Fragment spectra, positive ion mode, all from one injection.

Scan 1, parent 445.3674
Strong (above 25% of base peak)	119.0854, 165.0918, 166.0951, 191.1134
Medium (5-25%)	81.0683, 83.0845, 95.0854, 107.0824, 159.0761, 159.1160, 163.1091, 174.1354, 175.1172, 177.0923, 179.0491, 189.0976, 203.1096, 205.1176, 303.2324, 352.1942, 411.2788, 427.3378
Tentative composition C29H49O3+. Much of the strong signal is not assigned to this ion. Retention time: 409 s.

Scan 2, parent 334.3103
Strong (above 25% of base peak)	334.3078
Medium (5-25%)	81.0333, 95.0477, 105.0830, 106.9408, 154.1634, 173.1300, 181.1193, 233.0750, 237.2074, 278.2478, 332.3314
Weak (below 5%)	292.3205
Tentative composition C22H40NO+. Retention time: 423 s.

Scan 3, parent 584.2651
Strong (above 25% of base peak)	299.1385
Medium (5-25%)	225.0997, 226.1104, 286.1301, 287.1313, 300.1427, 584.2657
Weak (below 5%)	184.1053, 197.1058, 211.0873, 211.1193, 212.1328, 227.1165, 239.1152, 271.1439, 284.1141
Tentative composition C30H39ClN5O5+. A better scan would help confirm this. (p = 0.67). Retention time: 443 s.
Assigned peaks: 211.0873 = C12H16ClO+; 225.0997 = C8H18ClN2O3+; 226.1104 = C11H17ClN3+; 227.1165 = C14H15N2O+; 239.1152 = C9H20ClN2O3+; 584.2657 = precursor

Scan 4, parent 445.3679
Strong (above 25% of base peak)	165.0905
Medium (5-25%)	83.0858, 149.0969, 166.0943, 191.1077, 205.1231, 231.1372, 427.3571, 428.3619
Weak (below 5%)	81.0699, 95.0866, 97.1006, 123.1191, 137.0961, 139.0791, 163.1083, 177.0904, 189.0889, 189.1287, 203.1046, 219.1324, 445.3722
Ion C29H49O3+, likely [M+H]+ of C29H48O3; structure open. (p = 0.72). Retention time: 451 s.
Possible structures for C29H48O3 [M+H]+ (probability): Cc1c(C)c2c(c(C)c1O)CC(=O)C(C)(CCCC(C)CCCC(C)CCCC(C)C)O2, p=0.09; Cc1c(C)c2c(c(C)c1O)CCC(C)(CCCC(C)CCCC(C)CCCC1(C)CO1)O2 (in silico), p=0.07; Cc1c(C)c2c(c(C)c1O)CCC(C)(CCCC(C)CCCC(C)CCC1OC1(C)C)O2 (in silico), p=0.03; something else, p=0.81
Assigned peaks: 83.0858 = C6H11+; 97.1006 = C7H13+; 137.0961 = C9H13O+; 165.0905 = C10H13O2+; 177.0904 = C11H13O2+; 203.1046 = C13H15O2+; 231.1372 = C15H19O2+; 427.3571 = C29H47O2+ (H2O lost)

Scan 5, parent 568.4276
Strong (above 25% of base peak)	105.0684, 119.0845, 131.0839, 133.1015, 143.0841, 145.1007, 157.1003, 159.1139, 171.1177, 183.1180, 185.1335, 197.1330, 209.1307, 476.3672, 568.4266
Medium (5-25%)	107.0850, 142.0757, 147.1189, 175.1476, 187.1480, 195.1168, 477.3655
Neutral losses: C3H9NO2 to 477.3655. Low-mass fragments fit 157.1003 C12H13+, 145.1007 C11H13+, 143.0841 C11H11+, 133.1015 C10H13+, 119.0845 C9H11+, 107.0850 C8H11+. No confident formula. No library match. Retention time: 468 s.

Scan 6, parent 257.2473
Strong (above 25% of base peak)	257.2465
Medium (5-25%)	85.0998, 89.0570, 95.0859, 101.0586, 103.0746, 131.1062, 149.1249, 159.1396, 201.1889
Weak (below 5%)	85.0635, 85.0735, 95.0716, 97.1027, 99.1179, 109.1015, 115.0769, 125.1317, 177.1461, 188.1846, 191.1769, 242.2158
The ion is C16H33O2+. Retention time: 408 s.

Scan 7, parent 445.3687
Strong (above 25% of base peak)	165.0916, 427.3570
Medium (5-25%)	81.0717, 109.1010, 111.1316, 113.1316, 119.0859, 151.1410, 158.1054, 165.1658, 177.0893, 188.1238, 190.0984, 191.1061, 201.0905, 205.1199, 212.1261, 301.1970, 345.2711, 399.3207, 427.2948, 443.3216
Tentative composition C29H49O3+. Retention time: 400 s.

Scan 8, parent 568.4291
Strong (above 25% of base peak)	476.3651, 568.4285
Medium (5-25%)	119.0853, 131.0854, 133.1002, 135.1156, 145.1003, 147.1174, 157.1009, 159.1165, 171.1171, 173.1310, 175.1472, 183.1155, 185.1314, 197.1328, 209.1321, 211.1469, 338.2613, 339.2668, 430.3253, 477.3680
Low-mass fragments fit 171.1171 C13H15+, 159.1165 C12H15+, 157.1009 C12H13+, 145.1003 C11H13+, 135.1156 C10H15+, 133.1002 C10H13+, 131.0854 C10H11+, 119.0853 C9H11+. No confident formula. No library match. Retention time: 466 s.

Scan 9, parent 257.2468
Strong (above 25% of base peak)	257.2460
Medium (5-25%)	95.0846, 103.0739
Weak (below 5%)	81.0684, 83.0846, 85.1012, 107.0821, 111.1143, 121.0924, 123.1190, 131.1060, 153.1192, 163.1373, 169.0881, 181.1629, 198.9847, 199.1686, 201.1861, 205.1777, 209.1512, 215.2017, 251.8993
Tentative composition C16H33O2+. Retention time: 411 s.

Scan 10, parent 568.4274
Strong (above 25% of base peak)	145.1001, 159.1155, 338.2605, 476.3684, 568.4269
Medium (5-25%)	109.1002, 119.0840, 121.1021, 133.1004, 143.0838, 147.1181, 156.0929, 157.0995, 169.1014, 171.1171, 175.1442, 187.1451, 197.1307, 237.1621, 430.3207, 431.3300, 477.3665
Low-mass fragments fit 171.1171 C13H15+, 169.1014 C13H13+, 159.1155 C12H15+, 145.1001 C11H13+, 133.1004 C10H13+, 109.1002 C8H13+. No confident formula. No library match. Retention time: 464 s.

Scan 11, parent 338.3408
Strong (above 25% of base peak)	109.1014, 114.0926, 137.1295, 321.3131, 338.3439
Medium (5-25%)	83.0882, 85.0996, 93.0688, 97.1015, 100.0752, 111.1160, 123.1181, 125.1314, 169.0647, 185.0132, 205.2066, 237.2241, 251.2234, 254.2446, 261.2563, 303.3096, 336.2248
Neutral losses: NH3 to 321.3131. Low-mass fragments fit 125.1314 C9H17+, 111.1160 C8H15+, 109.1014 C8H13+, 97.1015 C7H13+, 93.0688 C7H9+. No confident formula. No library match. Retention time: 468 s.

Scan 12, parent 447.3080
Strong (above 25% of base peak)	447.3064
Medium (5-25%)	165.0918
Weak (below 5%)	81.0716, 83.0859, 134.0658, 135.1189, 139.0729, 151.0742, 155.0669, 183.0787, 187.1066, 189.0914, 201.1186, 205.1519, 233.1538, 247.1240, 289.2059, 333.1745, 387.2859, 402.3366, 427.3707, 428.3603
Neutral losses: C2H4O2 to 387.2859. Low-mass fragments fit 83.0859 C6H11+. No confident formula. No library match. Retention time: 417 s.

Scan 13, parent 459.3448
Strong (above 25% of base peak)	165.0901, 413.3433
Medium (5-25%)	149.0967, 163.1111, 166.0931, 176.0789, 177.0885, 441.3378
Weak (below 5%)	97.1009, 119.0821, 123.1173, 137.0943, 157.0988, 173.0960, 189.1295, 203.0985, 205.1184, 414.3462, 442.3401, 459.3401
The ion is C29H47O4+. A better scan would help confirm this. (p = 0.97). Retention time: 424 s.
Assigned peaks: 163.1111 = C11H15O+; 165.0901 = C10H13O2+; 173.0960 = C12H13O+; 459.3401 = precursor

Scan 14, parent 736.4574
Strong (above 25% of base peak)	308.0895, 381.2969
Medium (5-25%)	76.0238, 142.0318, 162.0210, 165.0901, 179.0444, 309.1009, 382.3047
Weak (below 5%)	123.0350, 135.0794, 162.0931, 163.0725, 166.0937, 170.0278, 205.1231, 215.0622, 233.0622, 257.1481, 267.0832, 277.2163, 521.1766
Ion C39H66N3O8S+, likely [M+H]+ of C39H65N3O8S; structure open. A better scan would help confirm this. (p = 0.83). Retention time: 406 s.
Assigned peaks: 142.0318 = C6H8NOS+; 162.0210 = C5H8NO3S+; 162.0931 = C7H16NOS+; 165.0901 = C10H13O2+; 179.0444 = C8H7N2O3+; 233.0622 = C13H13O2S+; 277.2163 = C18H29O2+; 382.3047 = C21H40N3O3+

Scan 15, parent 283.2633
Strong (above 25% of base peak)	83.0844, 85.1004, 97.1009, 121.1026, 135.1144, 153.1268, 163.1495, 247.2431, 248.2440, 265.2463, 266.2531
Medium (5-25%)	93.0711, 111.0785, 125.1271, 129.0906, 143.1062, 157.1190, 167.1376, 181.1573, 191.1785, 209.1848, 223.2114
The ion is C18H35O2+. A better scan would help confirm this. Retention time: 417 s.

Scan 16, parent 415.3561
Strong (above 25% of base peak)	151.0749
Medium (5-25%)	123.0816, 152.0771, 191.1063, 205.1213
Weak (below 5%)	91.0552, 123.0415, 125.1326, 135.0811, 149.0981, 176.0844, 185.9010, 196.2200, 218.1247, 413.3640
Tentative composition C28H47O2+. A better scan would help confirm this. (p = 0.81). Retention time: 427 s.
Possible structures for C28H46O2 [M+H]+ (probability): dehydro-gamma-tocopherol, Cc1c(O)cc2c(c1C)OC(C)(CCCC(C)CCCC(C)CCCC(C)C)C=C2, p=0.10; CC(=CCCC1(C)CCc2cc(O)c(C)c(C)c2O1)CCCC(C)CCCC(C)C, p=0.06; CC(C)=CCCC(C)CCCC(C)CCCC1(C)CCc2cc(O)c(C)c(C)c2O1, p=0.06; CC(=CCCC(C)CCCC1(C)CCc2c(C)c(O)cc(C)c2O1)CCCC(C)C, p=0.04; CC(=CCCC(C)CCCC1(C)CCc2cc(O)c(C)c(C)c2O1)CCCC(C)C, p=0.04; something else, p=0.70
Assigned peaks: 125.1326 = C9H17+; 151.0749 = C9H11O2+; 191.1063 = C12H15O2+; 205.1213 = C13H17O2+

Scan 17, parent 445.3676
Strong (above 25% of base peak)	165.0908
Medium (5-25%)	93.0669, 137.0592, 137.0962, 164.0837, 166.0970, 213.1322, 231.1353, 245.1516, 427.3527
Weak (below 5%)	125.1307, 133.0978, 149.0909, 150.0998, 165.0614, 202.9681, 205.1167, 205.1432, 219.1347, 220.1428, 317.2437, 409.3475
The ion is C29H49O3+. A better scan would help confirm this. (p = 0.96). Retention time: 449 s.
Assigned peaks: 137.0592 = C8H9O2+; 137.0962 = C9H13O+; 165.0908 = C10H13O2+; 245.1516 = C16H21O2+; 427.3527 = C29H47O2+ (H2O lost)

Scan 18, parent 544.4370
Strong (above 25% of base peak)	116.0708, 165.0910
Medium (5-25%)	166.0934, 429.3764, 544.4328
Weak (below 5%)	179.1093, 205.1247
Ion C34H58NO4+, likely [M+H]+ of C34H57NO4; structure open. (p = 0.89). Retention time: 459 s.
Assigned peaks: 116.0708 = C5H10NO2+; 165.0910 = C10H13O2+; 544.4328 = precursor

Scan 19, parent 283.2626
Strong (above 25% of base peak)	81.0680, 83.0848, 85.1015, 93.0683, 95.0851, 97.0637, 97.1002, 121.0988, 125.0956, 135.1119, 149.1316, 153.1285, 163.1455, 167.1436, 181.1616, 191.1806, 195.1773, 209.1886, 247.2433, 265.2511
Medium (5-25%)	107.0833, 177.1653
The ion is C18H35O2+. A better scan would help confirm this. Retention time: 418 s.

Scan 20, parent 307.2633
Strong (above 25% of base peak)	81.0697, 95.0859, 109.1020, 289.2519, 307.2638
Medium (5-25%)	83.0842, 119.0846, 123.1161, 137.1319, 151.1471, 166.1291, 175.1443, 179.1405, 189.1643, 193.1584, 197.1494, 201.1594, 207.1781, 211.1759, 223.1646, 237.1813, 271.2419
The ion is C20H35O2+. Retention time: 405 s.

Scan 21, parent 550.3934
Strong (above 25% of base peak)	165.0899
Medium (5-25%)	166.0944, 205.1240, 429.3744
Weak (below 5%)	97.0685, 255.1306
Tentative composition C32H56NO4S+. (p = 0.58). Retention time: 437 s.
Assigned peaks: 165.0899 = C10H13O2+; 205.1240 = C10H21O2S+; 429.3744 = C26H53O2S+

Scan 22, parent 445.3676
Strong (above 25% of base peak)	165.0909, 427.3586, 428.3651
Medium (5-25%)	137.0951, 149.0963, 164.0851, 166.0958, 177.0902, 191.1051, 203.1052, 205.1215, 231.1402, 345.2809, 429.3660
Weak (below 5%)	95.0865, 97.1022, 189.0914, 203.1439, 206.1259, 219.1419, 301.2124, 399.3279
Tentative composition C29H49O3+. A better scan would help confirm this. (p = 0.88). Retention time: 445 s.
Possible structures for C29H48O3 [M+H]+ (probability): CC(C)=CCCC(C)CCCC(C)CCCC(C)(O)CCC1=C(C)C(=O)C(C)=C(C)C1=O, p=0.08; Cc1c(C)c2c(c(C=O)c1O)CCC(C)(CCCC(C)CCCC(C)CCCC(C)C)O2, p=0.05; Cc1c(C)c2c(c(C)c1O)CCC(C)(CCCC(C)CCCC(C)CCCC1(C)CO1)O2 (in silico), p=0.04; Cc1c(C)c2c(c(C)c1O)CCC(C)(CCCC(C)CCCC(C)CCC1OC1(C)C)O2 (in silico), p=0.03; something else, p=0.80
Assigned peaks: 137.0951 = C9H13O+; 149.0963 = C10H13O+; 165.0909 = C10H13O2+; 177.0902 = C11H13O2+; 191.1051 = C12H15O2+; 203.1052 = C13H15O2+; 205.1215 = C13H17O2+; 428.3651 = C29H48O2+•

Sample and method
Source: Homo sapiens
MS platform: maXis
Material: feces
Clinical group: healthy
Method: reverse phase C18, ESI positive, maXis II
Extract: methanol-water (1:1)
Data set: twin study
